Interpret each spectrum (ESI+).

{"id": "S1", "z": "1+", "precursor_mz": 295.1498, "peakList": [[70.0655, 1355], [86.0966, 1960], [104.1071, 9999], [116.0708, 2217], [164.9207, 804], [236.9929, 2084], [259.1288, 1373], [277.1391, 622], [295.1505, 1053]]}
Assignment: Ion formula probably C11H23N2O7+. The call may need more than this one scan. (p = 0.77). RT 13 s.
Fragment ions: 295.1505 precursor; 277.1391 C11H21N2O6+; 259.1288 C11H19N2O5+; 116.0708 C5H10NO2+; 104.1071 C5H14NO+; 86.0966 C5H12N+; 70.0655 C4H8N+

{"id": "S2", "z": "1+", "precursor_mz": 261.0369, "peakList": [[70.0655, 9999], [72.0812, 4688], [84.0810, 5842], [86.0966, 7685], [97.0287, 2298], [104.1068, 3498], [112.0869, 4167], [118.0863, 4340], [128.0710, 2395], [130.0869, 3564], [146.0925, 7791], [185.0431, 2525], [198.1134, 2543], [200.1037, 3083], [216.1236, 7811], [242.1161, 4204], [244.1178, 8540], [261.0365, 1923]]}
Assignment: Small ions: 128.0710 C6H10NO2+, 112.0869 C5H10N3+, 97.0287 C5H5O2+, 84.0810 C5H10N+, 70.0655 C4H8N+. Possible markers: 84.0810 (lysine or pipecolate immonium), 70.0655 (proline immonium). No formula scored well. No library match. RT 15 s.

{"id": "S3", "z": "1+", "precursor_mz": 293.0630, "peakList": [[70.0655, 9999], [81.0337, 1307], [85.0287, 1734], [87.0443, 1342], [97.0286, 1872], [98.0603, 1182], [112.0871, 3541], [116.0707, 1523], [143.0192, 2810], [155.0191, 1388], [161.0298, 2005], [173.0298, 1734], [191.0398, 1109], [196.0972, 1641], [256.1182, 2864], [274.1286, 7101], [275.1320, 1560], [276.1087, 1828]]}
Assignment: Small ions: 116.0707 C5H10NO2+, 112.0871 C5H10N3+, 98.0603 C5H8NO+, 97.0286 C5H5O2+, 87.0443 C4H7O2+, 85.0287 C4H5O2+, 81.0337 C5H5O+, 70.0655 C4H8N+. Possible markers: 70.0655 (proline immonium). No formula scored well. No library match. RT 17 s.

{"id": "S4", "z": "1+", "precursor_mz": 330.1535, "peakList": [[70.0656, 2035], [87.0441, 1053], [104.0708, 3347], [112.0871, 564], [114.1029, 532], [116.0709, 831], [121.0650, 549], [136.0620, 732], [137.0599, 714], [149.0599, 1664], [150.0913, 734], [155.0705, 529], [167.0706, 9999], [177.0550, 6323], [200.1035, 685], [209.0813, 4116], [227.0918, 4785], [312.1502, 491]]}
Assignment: Small ions: 155.0705 C8H11O3+, 150.0913 C9H12NO+, 136.0620 C5H6N5+, 121.0650 C8H9O+, 116.0709 C5H10NO2+, 114.1029 C5H12N3+, 112.0871 C5H10N3+, 104.0708 C4H10NO2+, 87.0441 C4H7O2+, 70.0656 C4H8N+. Possible markers: 70.0656 (proline immonium). Tentative formulas, best first: C15H24NO7+ (score 0.20, explains 84%). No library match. RT 24 s.

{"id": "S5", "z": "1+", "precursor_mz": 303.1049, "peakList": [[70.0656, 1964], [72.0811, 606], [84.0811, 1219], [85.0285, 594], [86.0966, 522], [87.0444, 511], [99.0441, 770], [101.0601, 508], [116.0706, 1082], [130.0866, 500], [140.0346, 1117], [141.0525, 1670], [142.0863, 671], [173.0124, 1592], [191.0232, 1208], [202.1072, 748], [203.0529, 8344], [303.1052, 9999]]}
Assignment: Precursor loses C6H10O5 to 141.0525. Small ions: 142.0863 C7H12NO2+, 140.0346 C6H6NO3+, 130.0866 C6H12NO2+, 116.0706 C5H10NO2+, 101.0601 C5H9O2+, 99.0441 C5H7O2+, 87.0444 C4H7O2+, 86.0966 C5H12N+, 85.0285 C4H5O2+, 84.0811 C5H10N+, 72.0811 C4H10N+, 70.0656 C4H8N+. Possible markers: 70.0656 (proline immonium). No formula scored well. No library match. RT 26 s.

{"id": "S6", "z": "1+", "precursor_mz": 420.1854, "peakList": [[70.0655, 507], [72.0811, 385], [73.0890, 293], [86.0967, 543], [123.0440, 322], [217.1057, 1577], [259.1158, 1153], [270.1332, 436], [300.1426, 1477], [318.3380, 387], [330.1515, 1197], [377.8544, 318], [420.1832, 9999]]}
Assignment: Precursor loses C8H13NO5 to 217.1057. Small ions: 123.0440 C7H7O2+, 86.0967 C5H12N+, 72.0811 C4H10N+, 70.0655 C4H8N+. Possible markers: 86.0967 (leucine or isoleucine immonium), 70.0655 (proline immonium). No formula scored well. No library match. RT 35 s.

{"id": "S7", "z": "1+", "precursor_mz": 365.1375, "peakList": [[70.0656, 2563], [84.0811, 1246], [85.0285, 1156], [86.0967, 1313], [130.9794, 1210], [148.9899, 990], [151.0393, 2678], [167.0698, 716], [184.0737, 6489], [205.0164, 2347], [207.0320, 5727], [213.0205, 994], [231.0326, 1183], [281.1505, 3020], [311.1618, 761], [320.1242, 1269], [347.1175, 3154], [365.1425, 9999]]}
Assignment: Small ions: 86.0967 C5H12N+, 85.0285 C4H5O2+, 84.0811 C5H10N+, 70.0656 C4H8N+. Possible markers: 84.0811 (lysine or pipecolate immonium), 70.0656 (proline immonium). No formula scored well. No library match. RT 35 s.

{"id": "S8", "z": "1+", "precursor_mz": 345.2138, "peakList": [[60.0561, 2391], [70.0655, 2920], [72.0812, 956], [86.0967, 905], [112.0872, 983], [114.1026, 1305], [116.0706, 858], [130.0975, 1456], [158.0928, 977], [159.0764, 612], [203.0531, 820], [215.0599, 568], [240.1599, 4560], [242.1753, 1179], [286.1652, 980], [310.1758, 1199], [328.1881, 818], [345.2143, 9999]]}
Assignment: Ion formula probably C15H29N4O5+. This scan alone may not settle the call. (p = 0.66). RT 38 s.
Fragment ions: 345.2143 precursor; 328.1881 C15H26N3O5+; 310.1758 C15H24N3O4+; 286.1652 C14H24NO5+; 242.1753 C13H24NO3+; 240.1599 C13H22NO3+; 203.0531 C6H9N3O5+•; 159.0764 C6H11N2O3+; 158.0928 C6H12N3O2+; 130.0975 C5H12N3O+; 116.0706 C5H10NO2+; 114.1026 C5H12N3+; 112.0872 C5H10N3+; 86.0967 C5H12N+; 72.0812 C4H10N+; 70.0655 C4H8N+
Ranked candidates for C15H28N4O5 [M+H]+: Gln-Val-Val, CC(C)C(NC(=O)C(NC(=O)C(N)CCC(N)=O)C(C)C)C(=O)O: 0.24; something else: 0.76

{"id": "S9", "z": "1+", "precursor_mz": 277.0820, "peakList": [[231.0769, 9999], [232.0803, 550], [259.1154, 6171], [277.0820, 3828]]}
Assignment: Ion formula probably C13H13N2O5+. (p = 0.66). RT 39 s.
Fragment ions: 277.0820 precursor; 231.0769 C12H11N2O3+

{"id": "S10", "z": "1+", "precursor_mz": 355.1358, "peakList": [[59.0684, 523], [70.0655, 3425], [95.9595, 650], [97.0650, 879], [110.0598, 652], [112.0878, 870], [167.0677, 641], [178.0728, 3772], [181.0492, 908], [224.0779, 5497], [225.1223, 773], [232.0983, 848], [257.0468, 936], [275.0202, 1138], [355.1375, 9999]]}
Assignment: The ion at 178.0728 would be the monomer if this is a proton-bound dimer. Small ions: 110.0598 C6H8NO+, 97.0650 C6H9O+, 70.0655 C4H8N+. Possible markers: 70.0655 (proline immonium). No formula scored well. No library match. RT 40 s.

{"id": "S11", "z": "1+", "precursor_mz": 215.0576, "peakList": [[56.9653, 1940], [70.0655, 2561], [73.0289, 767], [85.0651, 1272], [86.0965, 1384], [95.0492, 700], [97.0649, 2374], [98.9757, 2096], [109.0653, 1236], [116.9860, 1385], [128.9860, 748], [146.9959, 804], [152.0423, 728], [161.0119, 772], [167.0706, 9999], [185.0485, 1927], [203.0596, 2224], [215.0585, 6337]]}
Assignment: Precursor loses CH2O to 185.0485. Small ions: 109.0653 C7H9O+, 97.0649 C6H9O+, 95.0492 C6H7O+, 85.0651 C5H9O+, 73.0289 C3H5O2+, 70.0655 C4H8N+. Possible markers: 70.0655 (proline immonium). No formula scored well. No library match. RT 40 s.

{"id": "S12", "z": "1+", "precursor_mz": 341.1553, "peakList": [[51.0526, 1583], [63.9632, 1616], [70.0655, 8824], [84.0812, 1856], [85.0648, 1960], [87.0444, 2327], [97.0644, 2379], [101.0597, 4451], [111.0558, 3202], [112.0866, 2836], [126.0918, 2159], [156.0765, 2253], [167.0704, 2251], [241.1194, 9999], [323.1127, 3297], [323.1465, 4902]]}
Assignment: Tentative formulas, best first: C12H25N2O9+ (score 0.90, explains 74%). The first would be C12H24N2O9 as [M+H]+. Assuming C12H25N2O9+: fragments: 323.1465 C12H23N2O8+, 241.1194 C11H17N2O4+, 167.0704 C9H11O3+, 126.0918 C7H12NO+, 111.0558 C5H7N2O+, 101.0597 C5H9O2+, 97.0644 C6H9O+, 87.0444 C4H7O2+, 85.0648 C5H9O+, 84.0812 C5H10N+, 70.0655 C4H8N+. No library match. RT 40 s.

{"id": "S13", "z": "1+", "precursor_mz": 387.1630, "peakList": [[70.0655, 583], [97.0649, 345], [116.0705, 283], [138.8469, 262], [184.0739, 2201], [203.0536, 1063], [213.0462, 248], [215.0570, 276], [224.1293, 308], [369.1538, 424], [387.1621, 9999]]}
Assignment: Precursor loses H2O to 369.1538. Small ions: 116.0705 C5H10NO2+, 97.0649 C6H9O+, 70.0655 C4H8N+. Possible markers: 70.0655 (proline immonium). No formula scored well. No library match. RT 41 s.

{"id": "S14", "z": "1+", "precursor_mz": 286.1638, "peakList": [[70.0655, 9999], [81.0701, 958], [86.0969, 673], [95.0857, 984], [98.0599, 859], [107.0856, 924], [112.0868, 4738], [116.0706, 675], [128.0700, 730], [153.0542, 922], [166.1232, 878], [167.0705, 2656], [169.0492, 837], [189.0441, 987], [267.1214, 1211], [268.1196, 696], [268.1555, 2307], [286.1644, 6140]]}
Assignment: Ion formula probably C14H24NO5+. This scan alone may not settle the call. (p = 0.71). RT 42 s.
Fragment ions: 286.1644 precursor; 268.1555 C14H22NO4+; 169.0492 C8H9O4+; 167.0705 C9H11O3+; 166.1232 C10H16NO+; 153.0542 C8H9O3+; 128.0700 C6H10NO2+; 116.0706 C5H10NO2+; 107.0856 C8H11+; 98.0599 C5H8NO+; 95.0857 C7H11+; 86.0969 C5H12N+; 81.0701 C6H9+; 70.0655 C4H8N+

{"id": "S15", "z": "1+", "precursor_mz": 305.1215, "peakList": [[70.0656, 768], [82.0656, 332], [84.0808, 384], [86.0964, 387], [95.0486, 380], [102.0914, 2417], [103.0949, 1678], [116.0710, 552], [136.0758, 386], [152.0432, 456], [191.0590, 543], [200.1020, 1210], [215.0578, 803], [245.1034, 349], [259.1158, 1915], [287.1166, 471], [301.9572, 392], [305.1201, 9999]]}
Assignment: Precursor loses CH2O2 to 259.1158. Small ions: 136.0758 C8H10NO+, 116.0710 C5H10NO2+, 102.0914 C5H12NO+, 86.0964 C5H12N+, 84.0808 C5H10N+, 82.0656 C5H8N+, 70.0656 C4H8N+. Possible markers: 136.0758 (tyrosine immonium), 86.0964 (leucine or isoleucine immonium), 84.0808 (lysine or pipecolate immonium). No formula scored well. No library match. RT 42 s.

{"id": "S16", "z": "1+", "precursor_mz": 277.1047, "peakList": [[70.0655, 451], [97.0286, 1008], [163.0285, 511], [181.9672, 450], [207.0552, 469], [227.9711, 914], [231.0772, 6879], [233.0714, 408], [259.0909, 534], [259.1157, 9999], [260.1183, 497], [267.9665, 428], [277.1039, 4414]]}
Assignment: Ion formula probably C10H22KO6+. Another ion of the same compound would help confirm this. Some main peaks are unassigned, so the spectrum may be mixed. RT 46 s.

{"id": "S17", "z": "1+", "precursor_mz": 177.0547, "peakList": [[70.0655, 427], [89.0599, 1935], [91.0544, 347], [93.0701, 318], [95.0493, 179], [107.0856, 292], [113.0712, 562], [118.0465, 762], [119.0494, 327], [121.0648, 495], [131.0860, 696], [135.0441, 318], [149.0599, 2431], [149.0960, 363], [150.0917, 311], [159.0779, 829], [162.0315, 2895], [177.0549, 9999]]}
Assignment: Precursor loses CO to 149.0599, C2H2O to 135.0441, C3H2O3 to 91.0544. Small ions: 121.0648 C8H9O+, 113.0712 C5H9N2O+, 95.0493 C6H7O+, 91.0544 C7H7+, 70.0655 C4H8N+. No formula scored well. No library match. RT 48 s.

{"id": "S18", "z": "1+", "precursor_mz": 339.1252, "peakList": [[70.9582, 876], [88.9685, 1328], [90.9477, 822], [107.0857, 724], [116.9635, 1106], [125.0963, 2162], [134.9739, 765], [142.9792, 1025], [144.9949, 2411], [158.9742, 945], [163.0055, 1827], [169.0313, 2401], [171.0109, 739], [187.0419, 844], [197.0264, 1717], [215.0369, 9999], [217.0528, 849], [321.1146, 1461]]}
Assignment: Likely iron adduct ion: FeC16H27O4+. (p = 0.82). RT 50 s.

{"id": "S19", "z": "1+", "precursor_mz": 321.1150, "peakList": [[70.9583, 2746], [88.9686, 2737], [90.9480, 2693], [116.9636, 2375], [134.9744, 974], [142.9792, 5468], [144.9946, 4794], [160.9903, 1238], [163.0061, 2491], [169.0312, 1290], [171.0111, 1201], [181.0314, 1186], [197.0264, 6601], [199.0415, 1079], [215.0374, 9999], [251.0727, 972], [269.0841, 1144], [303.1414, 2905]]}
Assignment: Likely iron adduct ion: FeC16H25O3+. (p = 0.92). RT 51 s.

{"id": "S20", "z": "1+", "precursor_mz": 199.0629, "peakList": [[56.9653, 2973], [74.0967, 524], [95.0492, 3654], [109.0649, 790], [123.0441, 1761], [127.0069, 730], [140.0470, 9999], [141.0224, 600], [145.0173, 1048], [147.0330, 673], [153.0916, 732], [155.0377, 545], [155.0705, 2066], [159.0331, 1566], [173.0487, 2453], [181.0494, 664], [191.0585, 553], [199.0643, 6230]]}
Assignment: Small ions: 109.0649 C7H9O+, 95.0492 C6H7O+. No formula scored well. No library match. RT 52 s.

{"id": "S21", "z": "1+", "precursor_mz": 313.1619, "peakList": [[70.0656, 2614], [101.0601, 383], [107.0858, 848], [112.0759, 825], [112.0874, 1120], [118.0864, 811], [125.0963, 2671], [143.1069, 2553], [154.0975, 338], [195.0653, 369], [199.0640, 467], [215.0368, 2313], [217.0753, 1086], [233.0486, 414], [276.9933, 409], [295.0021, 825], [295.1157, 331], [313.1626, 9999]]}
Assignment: Small ions: 154.0975 C7H12N3O+, 143.1069 C8H15O2+, 125.0963 C8H13O+, 118.0864 C5H12NO2+, 112.0874 C5H10N3+, 112.0759 C6H10NO+, 107.0858 C8H11+, 101.0601 C5H9O2+, 70.0656 C4H8N+. Possible markers: 70.0656 (proline immonium). Tentative formulas, best first: C12H21N6O4+ (score 0.14, explains 67%). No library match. RT 53 s.

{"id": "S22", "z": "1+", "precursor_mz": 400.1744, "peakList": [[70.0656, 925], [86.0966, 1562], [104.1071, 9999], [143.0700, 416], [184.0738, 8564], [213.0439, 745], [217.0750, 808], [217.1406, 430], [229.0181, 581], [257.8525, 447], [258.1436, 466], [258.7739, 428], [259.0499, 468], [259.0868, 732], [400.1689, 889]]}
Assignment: A weak lead: LPC 7:1;O2, C15H30NO9P, [M+H]+. (p = 0.68). RT 53 s.
Fragment ions: 400.1689 precursor; 184.0738 C5H15NO4P+; 143.0700 C7H11O3+; 104.1071 C5H14NO+; 86.0966 C5H12N+; 70.0656 C4H8N+

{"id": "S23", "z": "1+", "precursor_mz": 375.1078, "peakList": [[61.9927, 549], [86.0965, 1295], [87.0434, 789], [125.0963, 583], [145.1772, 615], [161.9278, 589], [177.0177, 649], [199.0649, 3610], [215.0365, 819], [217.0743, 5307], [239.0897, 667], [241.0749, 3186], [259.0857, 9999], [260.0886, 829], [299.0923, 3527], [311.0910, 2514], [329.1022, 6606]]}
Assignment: Precursor loses CH2O2 to 329.1022. Small ions: 125.0963 C8H13O+, 86.0965 C5H12N+. No formula scored well. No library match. RT 54 s.

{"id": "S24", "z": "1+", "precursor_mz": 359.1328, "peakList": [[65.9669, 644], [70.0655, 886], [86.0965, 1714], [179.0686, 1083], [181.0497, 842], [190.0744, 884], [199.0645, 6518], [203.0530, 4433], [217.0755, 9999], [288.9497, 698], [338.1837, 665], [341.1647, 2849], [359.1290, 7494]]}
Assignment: Precursor loses C6H12O6 to 179.0686. Small ions: 86.0965 C5H12N+, 70.0655 C4H8N+. Possible markers: 86.0965 (leucine or isoleucine immonium). No formula scored well. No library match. RT 56 s.

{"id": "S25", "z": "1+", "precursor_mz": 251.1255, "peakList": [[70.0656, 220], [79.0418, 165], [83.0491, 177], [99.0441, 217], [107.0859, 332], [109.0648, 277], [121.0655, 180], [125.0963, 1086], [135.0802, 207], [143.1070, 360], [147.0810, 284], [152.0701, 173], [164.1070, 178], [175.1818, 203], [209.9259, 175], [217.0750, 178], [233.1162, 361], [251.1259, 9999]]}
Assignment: Precursor loses H2O to 233.1162. Small ions: 143.1070 C8H15O2+, 125.0963 C8H13O+, 109.0648 C7H9O+, 107.0859 C8H11+, 99.0441 C5H7O2+, 83.0491 C5H7O+, 70.0656 C4H8N+. Possible markers: 70.0656 (proline immonium). No formula scored well. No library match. RT 57 s.

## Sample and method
Organism or sample type: Homo sapiens
Mass spectrometer: Q Exactive
This injection: swab type: S3; extract: 100% water; method: C18 RP-UHPLC Q Exactive positive; material: feces
Title: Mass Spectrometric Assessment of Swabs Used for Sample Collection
Keywords: Swab, metabolomics, GNPS, feces
